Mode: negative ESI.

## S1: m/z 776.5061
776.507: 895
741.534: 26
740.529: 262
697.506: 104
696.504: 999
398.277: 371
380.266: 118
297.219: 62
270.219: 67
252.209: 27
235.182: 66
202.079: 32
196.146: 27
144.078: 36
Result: Neutral losses: HCl to 740.529. Assigned ions: 740.529 C37H70N7O8-, 398.277 C19H36N5O4-, 270.219 C14H28N3O2-. Tentative composition C37H71ClN7O8-.
Candidates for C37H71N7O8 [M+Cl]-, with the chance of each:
- Aspercryptin A2, CCCCCCCCCCC(CO)NC(=O)C(CC(N)=O)NC(=O)C(CCCCCC)NC(=O)C(NC(=O)C(NC(=O)C(C)N)C(C)O)C(C)CC 0.45
- none of these 0.55

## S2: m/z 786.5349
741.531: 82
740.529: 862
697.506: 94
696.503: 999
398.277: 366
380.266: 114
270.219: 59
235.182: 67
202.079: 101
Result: Neutral losses: CH2O2 to 740.529. Assigned ions: 740.529 C37H70N7O8-, 696.503 C35H66N7O7-, 270.219 C14H28N3O2-, 235.182 C14H23N2O-. Tentative composition C38H72N7O10-.

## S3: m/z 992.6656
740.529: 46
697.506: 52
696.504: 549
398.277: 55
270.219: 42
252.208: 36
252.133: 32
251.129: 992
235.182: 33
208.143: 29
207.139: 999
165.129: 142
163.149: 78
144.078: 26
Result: By mass alone: 165.129 C11H17O-, 163.149 C12H19-.

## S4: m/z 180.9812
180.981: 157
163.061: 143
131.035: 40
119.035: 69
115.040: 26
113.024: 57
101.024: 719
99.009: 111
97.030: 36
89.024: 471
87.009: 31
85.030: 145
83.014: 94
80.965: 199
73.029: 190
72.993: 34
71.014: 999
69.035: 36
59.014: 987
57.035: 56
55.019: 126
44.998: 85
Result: Neutral losses: SO3 to 101.024. Fragments: 101.024 C4H5O3-, 89.024 C3H5O3-, 71.014 C3H3O2-, 59.014 C2H3O2-. Likely formula C4H6O6S ([M-H]-, ion C4H5O6S-).
Candidates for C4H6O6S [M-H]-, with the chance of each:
- 4-oxo-4-sulfobutanoic acid, O=C(O)CCC(=O)S(=O)(=O)O 0.18
- 2-oxo-4-sulfobutanoic acid, O=C(O)C(=O)CCS(=O)(=O)O (in silico) 0.04
- none of these 0.78

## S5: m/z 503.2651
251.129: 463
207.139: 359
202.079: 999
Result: Assigned ions: 251.129 C14H19O4-, 207.139 C13H19O2-. The ion is C28H39O8-.

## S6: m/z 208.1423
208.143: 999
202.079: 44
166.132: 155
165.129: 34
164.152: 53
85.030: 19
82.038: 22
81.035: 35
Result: Neutral losses: C2H2O to 166.132, CO2 to 164.152. The ion is C13H19O2-. What was isolated is the M+1 isotope of that ion.

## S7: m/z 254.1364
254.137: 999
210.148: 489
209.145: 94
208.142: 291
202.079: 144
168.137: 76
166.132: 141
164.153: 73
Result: Neutral losses: CO2 to 210.148, C3H2O3 to 168.137.

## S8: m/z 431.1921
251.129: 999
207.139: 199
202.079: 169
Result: Neutral losses: C6H12O6 to 251.129. The ion is C20H31O10-.

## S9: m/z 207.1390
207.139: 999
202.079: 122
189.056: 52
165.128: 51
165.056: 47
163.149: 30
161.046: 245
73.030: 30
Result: Neutral losses: C2H2O to 165.128, CO2 to 163.149. Fragments: 165.128 C11H17O-, 163.149 C12H19-, 73.030 C3H5O2-. Likely formula C13H20O2 ([M-H]-, ion C13H19O2-).

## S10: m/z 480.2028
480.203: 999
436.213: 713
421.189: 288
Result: Neutral losses: CO2 to 436.213. Likely formula C27H31NO7 ([M-H]-, ion C27H30NO7-).

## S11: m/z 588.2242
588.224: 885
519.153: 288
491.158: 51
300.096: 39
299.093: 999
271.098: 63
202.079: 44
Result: Formula candidates: C33H34NO9-, score 0.86. Top candidate: [M-H]- of C33H35NO9. Assuming C33H34NO9-: fragments: 299.093 C17H15O5-, 271.098 C16H15O4-.

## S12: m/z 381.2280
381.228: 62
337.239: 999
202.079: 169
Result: Neutral losses: CO2 to 337.239. Likely formula C21H34O6 ([M-H]-, ion C21H33O6-).

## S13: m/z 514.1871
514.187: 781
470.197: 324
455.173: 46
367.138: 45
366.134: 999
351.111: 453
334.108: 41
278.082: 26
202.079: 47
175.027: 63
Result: Neutral losses: CO2 to 470.197. Assigned ions: 470.197 C29H28NO5-, 366.134 C21H20NO5-, 334.108 C20H16NO4-. Likely formula C30H29NO7 ([M-H]-, ion C30H28NO7-).

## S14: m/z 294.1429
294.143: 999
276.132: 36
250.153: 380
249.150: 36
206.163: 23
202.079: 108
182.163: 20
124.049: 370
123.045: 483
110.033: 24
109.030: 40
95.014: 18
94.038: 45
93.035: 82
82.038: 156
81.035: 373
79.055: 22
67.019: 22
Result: Neutral losses: CO2 to 250.153. Likely formula C16H22O5 ([M-H]-, ion C16H21O5-). What was isolated is the M+1 isotope of that ion.

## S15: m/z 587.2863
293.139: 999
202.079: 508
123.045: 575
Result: Assigned ions: 293.139 C16H21O5-, 123.045 C7H7O2-. The ion is C32H43O10-.
